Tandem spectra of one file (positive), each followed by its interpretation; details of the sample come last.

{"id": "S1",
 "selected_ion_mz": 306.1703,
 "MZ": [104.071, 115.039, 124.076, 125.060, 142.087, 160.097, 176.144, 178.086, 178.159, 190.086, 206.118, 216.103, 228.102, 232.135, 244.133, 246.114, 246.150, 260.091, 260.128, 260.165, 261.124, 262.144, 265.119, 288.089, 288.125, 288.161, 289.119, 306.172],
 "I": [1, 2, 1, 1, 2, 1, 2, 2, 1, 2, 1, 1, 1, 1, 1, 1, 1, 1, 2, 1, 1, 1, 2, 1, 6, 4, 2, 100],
 "label": ["C4H10NO2+", "C5H7O3+ (C12H17NO lost)", "C7H10NO+ (C10H14O3 lost)", "C7H9O2+ (C10H15NO2 lost)", "C7H12NO2+ (C10H12O2 lost)", "C7H14NO3+ (C10H10O lost)", "C12H18N+ (C5H6O4 lost)", "C10H12NO2+ (C7H12O2 lost)", "C12H20N+ (C5H4O4 lost)", "C11H12NO2+ (C6H12O2 lost)", "C12H16NO2+ (C5H8O2 lost)", "", "C14H14NO2+ (C3H10O2 lost)", "", "C15H18NO2+ (C2H6O2 lost)", "", "C15H20NO2+ (C2H4O2 lost)", "", "C15H18NO3+ (C2H6O lost)", "C16H22NO2+ (CH2O2 lost)", "", "C15H20NO3+ (C2H4O lost)", "", "", "", "C17H22NO3+ (H2O lost)", "", "C17H24NO4+ precursor"]}
Result: Ion formula probably C17H24NO4+. This scan alone may not settle the call. (p = 0.85). Elutes at 3.2 min.

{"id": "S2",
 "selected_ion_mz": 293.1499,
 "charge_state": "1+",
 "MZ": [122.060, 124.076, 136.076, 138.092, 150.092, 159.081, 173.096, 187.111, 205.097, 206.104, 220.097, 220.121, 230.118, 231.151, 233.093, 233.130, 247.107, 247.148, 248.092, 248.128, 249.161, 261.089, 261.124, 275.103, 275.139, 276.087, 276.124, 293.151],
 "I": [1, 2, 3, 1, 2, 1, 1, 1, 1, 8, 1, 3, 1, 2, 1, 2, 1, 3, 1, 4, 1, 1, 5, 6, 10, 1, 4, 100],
 "label": ["C7H8NO+ (C8H13NO3 lost)", "C7H10NO+ (C8H11NO3 lost)", "C8H10NO+ (C7H11NO3 lost)", "C8H12NO+ (C7H9NO3 lost)", "C9H12NO+ (C6H9NO3 lost)", "C11H11O+ (C4H10N2O3 lost)", "C12H13O+ (C3H8N2O3 lost)", "C13H15O+ (C2H6N2O3 lost)", "C11H13N2O2+ (C4H8O2 lost)", "", "C12H14NO3+ (C3H7NO lost)", "C12H16N2O2+•", "C14H16NO2+ (CH5NO2 lost)", "", "C12H13N2O3+ (C3H8O lost)", "C13H17N2O2+ (C2H4O2 lost)", "C13H15N2O3+ (C2H6O lost)", "", "C13H14NO4+ (C2H7N lost)", "C14H18NO3+ (CH3NO lost)", "", "", "C14H17N2O3+ (CH4O lost)", "", "C15H19N2O3+ (H2O lost)", "", "C15H18NO4+ (NH3 lost)", "C15H21N2O4+ precursor"]}
Result: Likely formula C15H20N2O4 ([M+H]+, ion C15H21N2O4+). (p = 0.70). Elutes at 3.3 min.
Candidates for C15H20N2O4 [M+H]+, with the chance of each: Epiderstatin, CC1CC(C)C(O)=NC1=CC(=O)CC1CC(=O)N=C(O)C1: 0.06 | Bripiodionen, CC(C)C1OC(=C2C(=O)C(CC(N)=O)N=C2O)C=CC1C: 0.06 | other: 0.88

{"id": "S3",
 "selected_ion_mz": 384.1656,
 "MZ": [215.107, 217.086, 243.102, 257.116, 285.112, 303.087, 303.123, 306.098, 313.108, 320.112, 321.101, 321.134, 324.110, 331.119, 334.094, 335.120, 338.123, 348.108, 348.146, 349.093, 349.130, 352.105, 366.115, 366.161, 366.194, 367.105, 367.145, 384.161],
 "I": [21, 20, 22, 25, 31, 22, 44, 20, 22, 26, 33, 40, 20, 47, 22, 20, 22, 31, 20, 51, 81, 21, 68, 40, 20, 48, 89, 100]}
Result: Precursor loses 2 H2O to 348.146, C2H6O to 338.123. Elutes at 3.3 min.

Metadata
Source given for the study: environmental samples
MS platform: Q Exactive
Preparation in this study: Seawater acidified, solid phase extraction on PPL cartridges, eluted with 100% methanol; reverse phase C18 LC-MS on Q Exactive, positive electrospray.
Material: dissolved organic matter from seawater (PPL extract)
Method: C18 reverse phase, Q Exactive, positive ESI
Extract: solid phase extraction (PPL), methanol
Data set: Lab ETNP 2017 and 2018
MassIVE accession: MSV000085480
